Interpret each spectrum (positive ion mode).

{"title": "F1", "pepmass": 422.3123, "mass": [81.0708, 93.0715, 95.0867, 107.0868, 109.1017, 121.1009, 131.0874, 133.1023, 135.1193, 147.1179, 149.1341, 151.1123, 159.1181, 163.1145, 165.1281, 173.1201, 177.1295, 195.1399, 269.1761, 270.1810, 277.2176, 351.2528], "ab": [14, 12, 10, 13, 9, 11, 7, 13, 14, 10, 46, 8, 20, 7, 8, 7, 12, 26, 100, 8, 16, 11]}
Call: Tentative composition C21H44NO7+. Retention 301 s.
Peak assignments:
- m/z 277.2176 C18H29O2+
- m/z 195.1399 C12H19O2+
- m/z 177.1295 C12H17O+
- m/z 165.1281 C11H17O+
- m/z 159.1181 C12H15+
- m/z 151.1123 C10H15O+
- m/z 149.1341 C11H17+
- m/z 147.1179 C11H15+
- m/z 133.1023 C10H13+
- m/z 131.0874 C10H11+
- m/z 109.1017 C8H13+
- m/z 107.0868 C8H11+
- m/z 95.0867 C7H11+
- m/z 93.0715 C7H9+
- m/z 81.0708 C6H9+

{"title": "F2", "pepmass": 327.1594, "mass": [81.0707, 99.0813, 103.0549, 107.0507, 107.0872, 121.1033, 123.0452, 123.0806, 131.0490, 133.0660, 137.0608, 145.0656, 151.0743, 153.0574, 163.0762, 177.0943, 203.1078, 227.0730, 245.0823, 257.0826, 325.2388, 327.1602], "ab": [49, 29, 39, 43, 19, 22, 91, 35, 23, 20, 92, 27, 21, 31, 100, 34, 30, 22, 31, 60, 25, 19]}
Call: Likely formula C20H22O4 ([M+H]+, ion C20H23O4+). Retention 319 s.
Structure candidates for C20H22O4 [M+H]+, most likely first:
- 0.06 COc1ccc2cc1Oc1cc(ccc1O)CCC(=O)CCCC2
- 0.05 Galeon, COc1cc2ccc1Oc1cc(ccc1O)CCC(=O)CCCC2
- 0.89 not listed
Peak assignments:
- m/z 327.1602 C20H23O4+ (precursor)
- m/z 257.0826 C15H13O4+ (C5H10 lost)
- m/z 245.0823 C14H13O4+ (C6H10 lost)
- m/z 227.0730 C14H11O3+
- m/z 203.1078 C13H15O2+
- m/z 163.0762 C10H11O2+
- m/z 145.0656 C10H9O+
- m/z 137.0608 C8H9O2+
- m/z 133.0660 C9H9O+
- m/z 123.0452 C7H7O2+
- m/z 107.0872 C8H11+
- m/z 107.0507 C7H7O+
- m/z 103.0549 C8H7+
- m/z 99.0813 C6H11O+
- m/z 81.0707 C6H9+

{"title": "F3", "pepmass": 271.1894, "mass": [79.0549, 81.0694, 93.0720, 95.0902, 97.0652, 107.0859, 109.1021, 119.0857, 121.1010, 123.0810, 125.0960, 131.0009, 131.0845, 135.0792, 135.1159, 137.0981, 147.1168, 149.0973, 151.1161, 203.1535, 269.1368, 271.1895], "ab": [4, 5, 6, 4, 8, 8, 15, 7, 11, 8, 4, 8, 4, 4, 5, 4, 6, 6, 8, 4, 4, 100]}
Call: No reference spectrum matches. Formula: undetermined. Fragments with one fitting formula: 109.1021 C8H13+, 107.0859 C8H11+, 79.0549 C6H7+. Retention 324 s.

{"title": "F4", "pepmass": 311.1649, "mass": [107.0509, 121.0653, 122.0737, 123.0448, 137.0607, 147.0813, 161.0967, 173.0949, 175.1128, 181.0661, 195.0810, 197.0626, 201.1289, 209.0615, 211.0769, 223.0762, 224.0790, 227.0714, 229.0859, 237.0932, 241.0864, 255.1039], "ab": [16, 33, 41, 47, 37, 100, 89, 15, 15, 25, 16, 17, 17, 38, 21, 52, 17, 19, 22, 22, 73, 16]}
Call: Likely formula C20H22O3 ([M+H]+, ion C20H23O3+). Retention 332 s.
Peak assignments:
- m/z 255.1039 C16H15O3+ (C4H8 lost)
- m/z 241.0864 C15H13O3+ (C5H10 lost)
- m/z 237.0932 C16H13O2+ (C4H10O lost)
- m/z 227.0714 C14H11O3+ (C6H12 lost)
- m/z 223.0762 C15H11O2+ (C5H12O lost)
- m/z 211.0769 C14H11O2+
- m/z 209.0615 C14H9O2+
- m/z 201.1289 C14H17O+
- m/z 195.0810 C14H11O+
- m/z 181.0661 C13H9O+
- m/z 175.1128 C12H15O+
- m/z 161.0967 C11H13O+
- m/z 147.0813 C10H11O+
- m/z 137.0607 C8H9O2+
- m/z 123.0448 C7H7O2+
- m/z 122.0737 C8H10O+•
- m/z 121.0653 C8H9O+
- m/z 107.0509 C7H7O+

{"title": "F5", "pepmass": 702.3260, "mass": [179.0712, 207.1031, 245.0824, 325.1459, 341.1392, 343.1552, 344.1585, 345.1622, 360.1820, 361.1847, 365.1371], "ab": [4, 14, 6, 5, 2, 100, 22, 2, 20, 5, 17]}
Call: Likely formula C20H22O5 ([2M+NH4]+, ion C40H48NO10+). Another ion of the same compound would help confirm this. Retention 333 s.
Peak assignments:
- m/z 365.1371 C29H17+
- m/z 360.1820 C20H26NO5+
- m/z 343.1552 C20H23O5+
- m/z 325.1459 C20H21O4+
- m/z 245.0824 C14H13O4+
- m/z 207.1031 C12H15O3+
- m/z 179.0712 C10H11O3+

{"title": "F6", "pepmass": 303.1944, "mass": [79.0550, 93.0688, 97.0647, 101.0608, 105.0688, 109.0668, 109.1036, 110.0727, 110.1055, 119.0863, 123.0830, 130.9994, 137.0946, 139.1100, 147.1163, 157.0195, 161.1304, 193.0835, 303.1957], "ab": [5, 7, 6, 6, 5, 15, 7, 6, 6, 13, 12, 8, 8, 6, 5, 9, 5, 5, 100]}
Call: Tentative composition C17H28NaO3+. Retention 334 s.
Peak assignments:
- m/z 303.1957 C17H28NaO3+ (precursor)
- m/z 139.1100 C7H16NaO+
- m/z 137.0946 C7H14NaO+
- m/z 119.0863 C9H11+
- m/z 101.0608 C5H9O2+
- m/z 97.0647 C6H9O+
- m/z 79.0550 C6H7+

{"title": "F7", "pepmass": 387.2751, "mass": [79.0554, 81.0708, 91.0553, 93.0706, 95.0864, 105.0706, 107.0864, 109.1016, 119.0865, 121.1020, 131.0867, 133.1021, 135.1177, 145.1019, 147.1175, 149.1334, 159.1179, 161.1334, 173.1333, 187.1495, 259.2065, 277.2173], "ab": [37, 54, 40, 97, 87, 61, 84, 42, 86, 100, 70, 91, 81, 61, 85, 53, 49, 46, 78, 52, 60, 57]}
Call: Likely formula C21H38O6 ([M+H]+, ion C21H39O6+). Retention 341 s.
Peak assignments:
- m/z 277.2173 C18H29O2+
- m/z 259.2065 C18H27O+
- m/z 187.1495 C14H19+
- m/z 173.1333 C13H17+
- m/z 161.1334 C12H17+
- m/z 159.1179 C12H15+
- m/z 149.1334 C11H17+
- m/z 147.1175 C11H15+
- m/z 145.1019 C11H13+
- m/z 135.1177 C10H15+
- m/z 133.1021 C10H13+
- m/z 131.0867 C10H11+
- m/z 121.1020 C9H13+
- m/z 119.0865 C9H11+
- m/z 109.1016 C8H13+
- m/z 107.0864 C8H11+
- m/z 105.0706 C8H9+
- m/z 95.0864 C7H11+
- m/z 93.0706 C7H9+
- m/z 91.0553 C7H7+
- m/z 81.0708 C6H9+
- m/z 79.0554 C6H7+

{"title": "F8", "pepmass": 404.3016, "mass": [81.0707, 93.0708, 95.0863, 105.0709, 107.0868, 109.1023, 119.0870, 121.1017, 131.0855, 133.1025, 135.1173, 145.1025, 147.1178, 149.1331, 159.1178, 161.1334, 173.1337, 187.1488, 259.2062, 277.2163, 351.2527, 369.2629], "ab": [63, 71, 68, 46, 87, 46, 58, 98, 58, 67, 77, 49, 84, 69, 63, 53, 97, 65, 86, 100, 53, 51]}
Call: Tentative composition C21H42NO6+. Another ion of the same compound would help confirm this. Retention 341 s.
Peak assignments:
- m/z 259.2062 C18H27O+
- m/z 187.1488 C14H19+
- m/z 173.1337 C13H17+
- m/z 161.1334 C12H17+
- m/z 159.1178 C12H15+
- m/z 149.1331 C11H17+
- m/z 147.1178 C11H15+
- m/z 145.1025 C11H13+
- m/z 135.1173 C10H15+
- m/z 133.1025 C10H13+
- m/z 121.1017 C9H13+
- m/z 119.0870 C9H11+
- m/z 109.1023 C8H13+
- m/z 107.0868 C8H11+
- m/z 105.0709 C8H9+
- m/z 95.0863 C7H11+
- m/z 93.0708 C7H9+
- m/z 81.0707 C6H9+

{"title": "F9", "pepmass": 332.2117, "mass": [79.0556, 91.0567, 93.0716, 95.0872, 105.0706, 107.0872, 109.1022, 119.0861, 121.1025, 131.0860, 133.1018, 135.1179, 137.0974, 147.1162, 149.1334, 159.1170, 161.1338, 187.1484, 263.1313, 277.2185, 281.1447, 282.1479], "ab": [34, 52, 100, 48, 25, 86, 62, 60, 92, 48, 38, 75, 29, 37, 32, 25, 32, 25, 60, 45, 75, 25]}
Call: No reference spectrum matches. Formula: undetermined. Fragments with one fitting formula: 161.1338 C12H17+, 149.1334 C11H17+, 135.1179 C10H15+, 133.1018 C10H13+, 131.0860 C10H11+, 121.1025 C9H13+, 119.0861 C9H11+, 109.1022 C8H13+, 107.0872 C8H11+, 105.0706 C8H9+, 95.0872 C7H11+, 93.0716 C7H9+, 79.0556 C6H7+. Retention 365 s.

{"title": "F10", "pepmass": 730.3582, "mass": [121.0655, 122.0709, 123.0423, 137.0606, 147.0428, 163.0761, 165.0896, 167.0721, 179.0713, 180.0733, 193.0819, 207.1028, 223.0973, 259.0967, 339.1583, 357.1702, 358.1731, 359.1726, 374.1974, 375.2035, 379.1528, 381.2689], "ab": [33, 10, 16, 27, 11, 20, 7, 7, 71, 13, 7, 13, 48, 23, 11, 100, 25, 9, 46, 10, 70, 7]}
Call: Likely formula C21H24O5 ([2M+NH4]+, ion C42H52NO10+). Another ion of the same compound would help confirm this. Retention 372 s.
Peak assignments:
- m/z 379.1528 C30H19+
- m/z 374.1974 C21H28NO5+
- m/z 223.0973 C12H15O4+
- m/z 207.1028 C12H15O3+
- m/z 179.0713 C10H11O3+
- m/z 167.0721 C9H11O3+
- m/z 163.0761 C10H11O2+
- m/z 137.0606 C8H9O2+
- m/z 121.0655 C8H9O+

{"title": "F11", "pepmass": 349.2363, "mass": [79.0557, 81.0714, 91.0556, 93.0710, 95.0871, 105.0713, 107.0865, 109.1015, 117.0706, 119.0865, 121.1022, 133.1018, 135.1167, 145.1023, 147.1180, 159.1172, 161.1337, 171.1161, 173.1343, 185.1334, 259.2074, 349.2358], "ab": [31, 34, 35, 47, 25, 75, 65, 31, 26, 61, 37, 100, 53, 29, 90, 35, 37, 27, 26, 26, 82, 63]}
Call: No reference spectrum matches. Formula candidates: C19H34NaO4+ 0.11. Fragments with one fitting formula: 147.1180 C11H15+, 145.1023 C11H13+, 133.1018 C10H13+, 121.1022 C9H13+, 119.0865 C9H11+, 117.0706 C9H9+, 109.1015 C8H13+, 107.0865 C8H11+, 105.0713 C8H9+, 95.0871 C7H11+, 93.0710 C7H9+, 91.0556 C7H7+, 81.0714 C6H9+, 79.0557 C6H7+. Retention 399 s.

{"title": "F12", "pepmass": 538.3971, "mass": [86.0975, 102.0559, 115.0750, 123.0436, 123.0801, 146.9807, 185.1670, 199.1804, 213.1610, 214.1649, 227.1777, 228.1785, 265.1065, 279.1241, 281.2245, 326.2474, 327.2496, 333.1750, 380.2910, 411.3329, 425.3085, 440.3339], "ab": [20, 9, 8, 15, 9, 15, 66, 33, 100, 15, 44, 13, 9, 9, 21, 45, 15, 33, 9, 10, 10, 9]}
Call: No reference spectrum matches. Formula: undetermined. Fragments with one fitting formula: 102.0559 C4H8NO2+, 86.0975 C5H12N+. Retention 401 s.

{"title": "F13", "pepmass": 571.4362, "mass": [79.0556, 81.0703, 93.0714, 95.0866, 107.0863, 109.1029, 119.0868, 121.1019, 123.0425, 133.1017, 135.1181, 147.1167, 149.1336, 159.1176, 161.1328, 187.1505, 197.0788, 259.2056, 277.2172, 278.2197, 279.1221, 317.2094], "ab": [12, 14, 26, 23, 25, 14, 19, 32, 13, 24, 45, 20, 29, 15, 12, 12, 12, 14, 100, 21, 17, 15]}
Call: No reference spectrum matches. Formula: undetermined. Fragments with one fitting formula: 159.1176 C12H15+, 149.1336 C11H17+, 135.1181 C10H15+, 133.1017 C10H13+, 121.1019 C9H13+, 119.0868 C9H11+, 109.1029 C8H13+, 107.0863 C8H11+, 95.0866 C7H11+, 93.0714 C7H9+, 81.0703 C6H9+, 79.0556 C6H7+. Retention 426 s.

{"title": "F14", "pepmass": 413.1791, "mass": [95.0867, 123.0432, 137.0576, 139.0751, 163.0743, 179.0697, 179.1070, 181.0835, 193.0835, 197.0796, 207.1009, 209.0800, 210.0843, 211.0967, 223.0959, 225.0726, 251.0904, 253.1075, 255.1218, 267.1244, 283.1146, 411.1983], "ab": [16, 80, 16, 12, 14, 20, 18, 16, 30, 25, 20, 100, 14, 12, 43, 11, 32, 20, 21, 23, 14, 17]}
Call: Likely formula C18H30O9 ([M+Na]+, ion C18H30NaO9+). Retention 486 s.
Peak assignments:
- m/z 267.1244 C14H19O5+
- m/z 255.1218 C11H20NaO5+
- m/z 253.1075 C11H18NaO5+
- m/z 251.0904 C11H16NaO5+
- m/z 223.0959 C10H16NaO4+
- m/z 211.0967 C9H16NaO4+
- m/z 209.0800 C9H14NaO4+
- m/z 207.1009 C10H16NaO3+
- m/z 197.0796 C8H14NaO4+
- m/z 179.0697 C8H12NaO3+
- m/z 163.0743 C8H12NaO2+
- m/z 139.0751 C6H12NaO2+
- m/z 137.0576 C6H10NaO2+
- m/z 123.0432 C5H8NaO2+
- m/z 95.0867 C7H11+

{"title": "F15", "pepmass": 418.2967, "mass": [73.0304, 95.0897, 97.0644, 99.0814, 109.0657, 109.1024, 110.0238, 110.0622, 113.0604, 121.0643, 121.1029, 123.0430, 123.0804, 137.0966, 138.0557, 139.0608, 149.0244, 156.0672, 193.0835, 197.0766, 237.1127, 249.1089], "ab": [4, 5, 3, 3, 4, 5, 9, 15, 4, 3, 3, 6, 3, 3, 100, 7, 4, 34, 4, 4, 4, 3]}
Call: Tentative composition C25H40NO4+. Retention 518 s.
Peak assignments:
- m/z 156.0672 C7H10NO3+
- m/z 138.0557 C7H8NO2+
- m/z 110.0238 C5H4NO2+
- m/z 109.1024 C8H13+
- m/z 109.0657 C7H9O+

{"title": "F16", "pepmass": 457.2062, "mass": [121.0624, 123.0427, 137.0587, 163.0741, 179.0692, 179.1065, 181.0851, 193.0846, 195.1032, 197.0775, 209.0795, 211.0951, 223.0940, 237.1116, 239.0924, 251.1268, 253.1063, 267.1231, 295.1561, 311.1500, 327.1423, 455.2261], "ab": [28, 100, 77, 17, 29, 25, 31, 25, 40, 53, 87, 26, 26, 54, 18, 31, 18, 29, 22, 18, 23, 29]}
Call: Tentative composition C20H34NaO10+. The call may need more than this one scan. Retention 535 s.
Peak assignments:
- m/z 327.1423 C14H24NaO7+
- m/z 311.1500 C14H24NaO6+
- m/z 295.1561 C16H23O5+
- m/z 267.1231 C12H20NaO5+
- m/z 253.1063 C11H18NaO5+
- m/z 251.1268 C12H20NaO4+
- m/z 237.1116 C11H18NaO4+
- m/z 211.0951 C9H16NaO4+
- m/z 209.0795 C9H14NaO4+
- m/z 195.1032 C11H15O3+
- m/z 193.0846 C9H14NaO3+
- m/z 181.0851 C8H14NaO3+
- m/z 179.1065 C9H16NaO2+
- m/z 179.0692 C8H12NaO3+
- m/z 163.0741 C8H12NaO2+
- m/z 137.0587 C6H10NaO2+
- m/z 123.0427 C5H8NaO2+
- m/z 121.0624 C6H10NaO+

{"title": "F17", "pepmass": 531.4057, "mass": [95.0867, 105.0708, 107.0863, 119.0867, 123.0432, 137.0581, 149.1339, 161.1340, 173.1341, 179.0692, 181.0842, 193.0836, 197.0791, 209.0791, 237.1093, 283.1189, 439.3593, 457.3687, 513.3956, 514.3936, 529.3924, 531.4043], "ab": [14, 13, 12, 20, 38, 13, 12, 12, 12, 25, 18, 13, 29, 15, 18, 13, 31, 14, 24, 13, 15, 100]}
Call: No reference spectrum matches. Formula: undetermined. Precursor loses H2O to 513.3956. Fragments with one fitting formula: 173.1341 C13H17+, 161.1340 C12H17+, 149.1339 C11H17+, 119.0867 C9H11+, 107.0863 C8H11+, 105.0708 C8H9+, 95.0867 C7H11+. Retention 545 s.

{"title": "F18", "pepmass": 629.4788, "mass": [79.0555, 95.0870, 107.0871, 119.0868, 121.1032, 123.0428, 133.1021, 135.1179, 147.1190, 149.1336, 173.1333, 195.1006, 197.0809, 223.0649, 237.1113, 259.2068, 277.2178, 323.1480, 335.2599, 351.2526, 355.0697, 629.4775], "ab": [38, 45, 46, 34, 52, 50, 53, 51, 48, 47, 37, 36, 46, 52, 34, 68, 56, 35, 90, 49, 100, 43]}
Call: Tentative composition C39H65O6+. Retention 564 s.
Peak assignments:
- m/z 629.4775 C39H65O6+ (precursor)
- m/z 335.2599 C21H35O3+
- m/z 277.2178 C18H29O2+
- m/z 259.2068 C18H27O+
- m/z 173.1333 C13H17+
- m/z 149.1336 C11H17+
- m/z 147.1190 C11H15+
- m/z 135.1179 C10H15+
- m/z 133.1021 C10H13+
- m/z 121.1032 C9H13+
- m/z 119.0868 C9H11+
- m/z 107.0871 C8H11+
- m/z 95.0870 C7H11+
- m/z 79.0555 C6H7+

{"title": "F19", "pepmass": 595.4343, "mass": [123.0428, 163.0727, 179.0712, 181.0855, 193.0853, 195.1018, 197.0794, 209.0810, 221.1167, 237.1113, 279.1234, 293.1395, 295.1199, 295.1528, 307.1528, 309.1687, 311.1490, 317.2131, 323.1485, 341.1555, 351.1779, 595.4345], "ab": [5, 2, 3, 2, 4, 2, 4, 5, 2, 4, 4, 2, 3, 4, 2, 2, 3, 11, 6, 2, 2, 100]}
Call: Tentative composition C36H60NaO5+. This scan alone may not settle the call. Retention 576 s.
Peak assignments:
- m/z 595.4345 C36H60NaO5+ (precursor)
- m/z 309.1687 C15H26NaO5+
- m/z 307.1528 C15H24NaO5+
- m/z 295.1528 C14H24NaO5+
- m/z 237.1113 C11H18NaO4+
- m/z 221.1167 C11H18NaO3+
- m/z 209.0810 C9H14NaO4+
- m/z 197.0794 C8H14NaO4+
- m/z 195.1018 C9H16NaO3+
- m/z 193.0853 C9H14NaO3+
- m/z 181.0855 C8H14NaO3+
- m/z 179.0712 C10H11O3+
- m/z 123.0428 C5H8NaO2+

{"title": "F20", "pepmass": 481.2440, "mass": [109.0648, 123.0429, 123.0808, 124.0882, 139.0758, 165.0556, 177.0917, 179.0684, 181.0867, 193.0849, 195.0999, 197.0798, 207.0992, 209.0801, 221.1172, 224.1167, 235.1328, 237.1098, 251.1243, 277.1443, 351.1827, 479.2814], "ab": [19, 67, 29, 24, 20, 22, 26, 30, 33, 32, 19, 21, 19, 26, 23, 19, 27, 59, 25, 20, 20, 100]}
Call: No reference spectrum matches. Formula: undetermined. Retention 698 s.

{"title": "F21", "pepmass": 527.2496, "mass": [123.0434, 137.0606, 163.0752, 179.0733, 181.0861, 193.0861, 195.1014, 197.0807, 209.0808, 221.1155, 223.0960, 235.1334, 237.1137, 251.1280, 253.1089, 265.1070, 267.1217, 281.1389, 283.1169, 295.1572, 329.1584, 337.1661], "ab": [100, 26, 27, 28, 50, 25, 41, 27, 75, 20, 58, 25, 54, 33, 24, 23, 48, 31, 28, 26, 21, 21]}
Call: Tentative composition C24H40NaO11+. The call may need more than this one scan. Retention 743 s.
Peak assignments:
- m/z 329.1584 C14H26NaO7+
- m/z 295.1572 C16H23O5+
- m/z 283.1169 C12H20NaO6+
- m/z 267.1217 C12H20NaO5+
- m/z 265.1070 C12H18NaO5+
- m/z 253.1089 C13H17O5+
- m/z 251.1280 C12H20NaO4+
- m/z 237.1137 C13H17O4+
- m/z 223.0960 C10H16NaO4+
- m/z 221.1155 C11H18NaO3+
- m/z 209.0808 C9H14NaO4+
- m/z 197.0807 C8H14NaO4+
- m/z 195.1014 C9H16NaO3+
- m/z 193.0861 C9H14NaO3+
- m/z 181.0861 C8H14NaO3+
- m/z 163.0752 C8H12NaO2+
- m/z 137.0606 C8H9O2+
- m/z 123.0434 C5H8NaO2+

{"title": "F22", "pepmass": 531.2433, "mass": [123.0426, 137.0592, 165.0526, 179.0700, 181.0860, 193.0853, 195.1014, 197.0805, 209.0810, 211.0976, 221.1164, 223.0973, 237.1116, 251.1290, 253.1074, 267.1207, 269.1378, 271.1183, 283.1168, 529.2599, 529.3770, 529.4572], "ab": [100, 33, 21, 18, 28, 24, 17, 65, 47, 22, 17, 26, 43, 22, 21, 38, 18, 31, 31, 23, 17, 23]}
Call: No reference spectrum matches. Formula candidates: C23H40NaO12+ 0.09. Retention 777 s.

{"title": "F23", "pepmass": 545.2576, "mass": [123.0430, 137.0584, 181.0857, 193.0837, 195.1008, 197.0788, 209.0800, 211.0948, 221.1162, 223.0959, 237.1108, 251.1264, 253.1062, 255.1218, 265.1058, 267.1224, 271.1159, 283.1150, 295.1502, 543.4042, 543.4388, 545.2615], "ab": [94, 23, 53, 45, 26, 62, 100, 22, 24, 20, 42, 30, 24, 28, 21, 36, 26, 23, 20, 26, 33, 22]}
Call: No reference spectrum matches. Formula candidates: C24H42NaO12+ 0.08. Retention 779 s.

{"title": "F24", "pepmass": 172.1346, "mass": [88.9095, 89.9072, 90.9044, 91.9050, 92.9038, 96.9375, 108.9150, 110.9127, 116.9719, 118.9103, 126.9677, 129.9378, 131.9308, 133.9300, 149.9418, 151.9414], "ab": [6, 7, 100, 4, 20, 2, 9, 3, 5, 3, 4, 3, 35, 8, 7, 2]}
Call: Tentative composition C9H18NO2+. Some main peaks are unassigned, so the spectrum may be mixed. Retention 792 s.

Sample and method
Source given for the study: food metagenome
MS platform: maXis
Method: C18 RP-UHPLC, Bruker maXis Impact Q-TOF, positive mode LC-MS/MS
Material: food and beverage
Extract: ethanol
Dataset: Global Foodomics dataset 3500
